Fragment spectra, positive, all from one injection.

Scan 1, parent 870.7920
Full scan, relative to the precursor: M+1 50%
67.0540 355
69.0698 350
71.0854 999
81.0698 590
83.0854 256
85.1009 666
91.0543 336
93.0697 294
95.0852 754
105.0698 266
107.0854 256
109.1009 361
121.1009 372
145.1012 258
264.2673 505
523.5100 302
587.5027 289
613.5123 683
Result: Fragments with one fitting formula: 145.1012 C11H13+, 121.1009 C9H13+, 109.1009 C8H13+, 107.0854 C8H11+, 105.0698 C8H9+, 95.0852 C7H11+, 93.0697 C7H9+, 91.0543 C7H7+, 85.1009 C6H13+, 83.0854 C6H11+, 81.0698 C6H9+, 71.0854 C5H11+, 69.0698 C5H9+, 67.0540 C5H7+. Commonly read as 91.0543 (benzyl or tropylium), though other structures fit. No confident formula. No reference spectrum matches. RT 26.4 min. Collision energy 30.

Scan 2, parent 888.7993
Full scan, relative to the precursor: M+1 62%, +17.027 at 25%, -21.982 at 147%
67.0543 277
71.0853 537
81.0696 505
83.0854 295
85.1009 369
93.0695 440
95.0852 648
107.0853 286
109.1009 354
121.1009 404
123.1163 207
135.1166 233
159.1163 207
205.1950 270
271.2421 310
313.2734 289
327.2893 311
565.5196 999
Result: Ion formula C56H106NO6+; adduct and structure open. Likely class: Glycerolipids. RT 26.3 min. Collision energy 30.
Assigned peaks: 327.2893 C20H39O3+; 313.2734 C19H37O3+; 271.2421 C20H31+; 205.1950 C15H25+; 159.1163 C12H15+; 135.1166 C10H15+; 123.1163 C9H15+; 121.1009 C9H13+; 109.1009 C8H13+; 107.0853 C8H11+; 95.0852 C7H11+; 93.0695 C7H9+; 85.1009 C6H13+; 83.0854 C6H11+; 81.0696 C6H9+; 71.0853 C5H11+; 67.0543 C5H7+

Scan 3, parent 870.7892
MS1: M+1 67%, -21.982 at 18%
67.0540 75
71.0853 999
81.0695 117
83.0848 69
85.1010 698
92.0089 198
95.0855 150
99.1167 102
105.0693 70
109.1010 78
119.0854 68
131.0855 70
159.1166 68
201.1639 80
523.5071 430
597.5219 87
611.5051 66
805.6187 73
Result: Ion formula probably C56H104NO5+. This ion alone may not settle the call. RT 26.2 min. Collision energy 30.
Assigned peaks: 597.5219 C40H69O3+; 523.5071 C34H67O3+; 201.1639 C15H21+; 159.1166 C12H15+; 131.0855 C10H11+; 119.0854 C9H11+; 109.1010 C8H13+; 105.0693 C8H9+; 99.1167 C7H15+; 95.0855 C7H11+; 85.1010 C6H13+; 83.0848 C6H11+; 81.0695 C6H9+; 71.0853 C5H11+; 67.0540 C5H7+

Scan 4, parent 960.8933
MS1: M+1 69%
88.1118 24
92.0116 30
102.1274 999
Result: Ion formula probably C61H118NO6+. RT 26.3 min. Collision energy 30.

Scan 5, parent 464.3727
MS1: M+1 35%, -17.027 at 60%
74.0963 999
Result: Ion formula probably C28H50NO4+. RT 26.3 min. Collision energy 30.
Assigned peaks: 74.0963 C4H12N+

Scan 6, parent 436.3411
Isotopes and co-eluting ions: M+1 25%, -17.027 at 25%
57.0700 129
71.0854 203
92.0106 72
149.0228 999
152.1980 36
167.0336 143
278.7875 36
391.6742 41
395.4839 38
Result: C26H46NO4+; most likely C26H42O4 as [M+NH4]+. No structure assigned. RT 26.4 min. Collision energy 30.
Assigned peaks: 167.0336 C8H7O4+; 149.0228 C8H5O3+; 71.0854 C5H11+; 57.0700 C4H9+
Candidates for C26H42O4 [M+NH4]+, with the chance of each: Dinonyl phthalate, CCCCCCCCCOC(=O)c1ccccc1C(=O)OCCCCCCCCC: 0.11; Octyl decyl phthalate, CCCCCCCCCCOC(=O)c1ccccc1C(=O)OCCCCCCCC: 0.05; 1-O-heptyl 2-O-undecyl benzene-1,2-dicarboxylate, CCCCCCCCCCCOC(=O)c1ccccc1C(=O)OCCCCCCC: 0.04; bis(2-ethylheptyl) benzene-1,2-dicarboxylate, CCCCCC(CC)COC(=O)c1ccccc1C(=O)OCC(CC)CCCCC: 0.03; something else: 0.77

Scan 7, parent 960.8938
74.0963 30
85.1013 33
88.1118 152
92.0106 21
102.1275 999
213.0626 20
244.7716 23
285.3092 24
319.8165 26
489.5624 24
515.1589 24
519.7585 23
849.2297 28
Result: Ion formula probably C61H118NO6+. RT 26.4 min. Collision energy 30.

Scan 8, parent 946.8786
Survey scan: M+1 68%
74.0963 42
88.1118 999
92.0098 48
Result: Ion formula probably C60H116NO6+. RT 26.3 min. Collision energy 30.

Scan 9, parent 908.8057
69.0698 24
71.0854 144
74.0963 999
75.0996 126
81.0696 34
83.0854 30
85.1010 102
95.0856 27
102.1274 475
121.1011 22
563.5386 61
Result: Ion formula C59H106NO5+; adduct and structure open. Likely class: Glycerolipids. This scan alone may not settle the call. The spectrum may be mixed. RT 26.2 min. Collision energy 30.
Assigned peaks: 563.5386 C37H71O3+; 85.1010 C6H13+; 71.0854 C5H11+

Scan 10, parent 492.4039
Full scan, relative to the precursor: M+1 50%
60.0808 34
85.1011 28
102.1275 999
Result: Ion formula probably C30H54NO4+. RT 26.4 min. Collision energy 30.

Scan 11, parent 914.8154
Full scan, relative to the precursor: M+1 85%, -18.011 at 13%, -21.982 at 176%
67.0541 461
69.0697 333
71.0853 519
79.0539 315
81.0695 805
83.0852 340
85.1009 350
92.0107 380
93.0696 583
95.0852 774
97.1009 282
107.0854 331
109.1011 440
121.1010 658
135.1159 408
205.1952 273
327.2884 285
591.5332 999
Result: Ion formula probably C58H108NO6+. RT 26.3 min. Collision energy 30.
Assigned peaks: 591.5332 C38H71O4+; 327.2884 C20H39O3+; 205.1952 C15H25+; 135.1159 C10H15+; 121.1010 C9H13+; 109.1011 C8H13+; 107.0854 C8H11+; 97.1009 C7H13+; 95.0852 C7H11+; 93.0696 C7H9+; 85.1009 C6H13+; 83.0852 C6H11+; 81.0695 C6H9+; 79.0539 C6H7+; 71.0853 C5H11+; 69.0697 C5H9+; 67.0541 C5H7+

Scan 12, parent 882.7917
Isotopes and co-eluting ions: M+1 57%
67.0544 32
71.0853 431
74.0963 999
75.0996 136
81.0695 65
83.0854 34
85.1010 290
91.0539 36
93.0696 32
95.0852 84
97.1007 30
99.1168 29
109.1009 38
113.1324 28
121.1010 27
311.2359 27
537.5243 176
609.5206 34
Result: Ion formula probably C57H104NO5+. This scan alone may not settle the call. RT 26.3 min. Collision energy 30.
Assigned peaks: 537.5243 C35H69O3+; 95.0852 C7H11+; 85.1010 C6H13+; 81.0695 C6H9+; 71.0853 C5H11+

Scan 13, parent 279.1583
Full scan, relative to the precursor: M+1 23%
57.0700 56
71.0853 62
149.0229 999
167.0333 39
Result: Tentatively MEHP, CCCCC(CC)COC(=O)c1ccccc1C(=O)O (C16H22O4, [M+H]+). Likely class: Benzene and substituted derivatives. RT 26.3 min. Collision energy 30.
Assigned peaks: 149.0229 C8H5O3+; 71.0853 C5H11+; 57.0700 C4H9+
Candidates for C16H22O4 [M+H]+, with the chance of each: MEHP, CCCCC(CC)COC(=O)c1ccccc1C(=O)O: 0.67; Octyl hydrogen phthalate, CCCCCCCCOC(=O)c1ccccc1C(=O)O: 0.04; something else: 0.29

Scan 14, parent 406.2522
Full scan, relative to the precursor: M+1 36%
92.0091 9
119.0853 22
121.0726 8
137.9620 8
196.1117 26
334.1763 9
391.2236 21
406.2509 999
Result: Ion formula C30H32N+; adduct and structure open. This scan alone may not settle the call. RT 26.4 min. Collision energy 30.

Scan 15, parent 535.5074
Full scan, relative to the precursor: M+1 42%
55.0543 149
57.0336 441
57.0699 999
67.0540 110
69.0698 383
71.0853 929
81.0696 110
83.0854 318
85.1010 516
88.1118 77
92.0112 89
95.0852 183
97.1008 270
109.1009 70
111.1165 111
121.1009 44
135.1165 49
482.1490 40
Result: Ranked ion formulas (unconfirmed): C35H67O3+ (score 0.87, explains 89%). If C35H67O3+: peaks explained: 135.1165 C10H15+, 121.1009 C9H13+, 111.1165 C8H15+, 109.1009 C8H13+, 97.1008 C7H13+, 95.0852 C7H11+, 85.1010 C6H13+, 83.0854 C6H11+, 81.0696 C6H9+, 71.0853 C5H11+, 69.0698 C5H9+, 67.0540 C5H7+, 57.0699 C4H9+, 57.0336 C3H5O+, 55.0543 C4H7+. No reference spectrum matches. RT 26.3 min. Collision energy 30.

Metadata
Sample origin: Mus musculus
Acquired on: Thermo Q Exactive Orbitrap
Treatment: odd-chain fatty acid mix (FA 15:0, FA 17:0)
Material: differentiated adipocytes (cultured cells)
Strain: 3T3-L1
Dose: 100 uM
Genotype: wild type
Time: 96 h
Project: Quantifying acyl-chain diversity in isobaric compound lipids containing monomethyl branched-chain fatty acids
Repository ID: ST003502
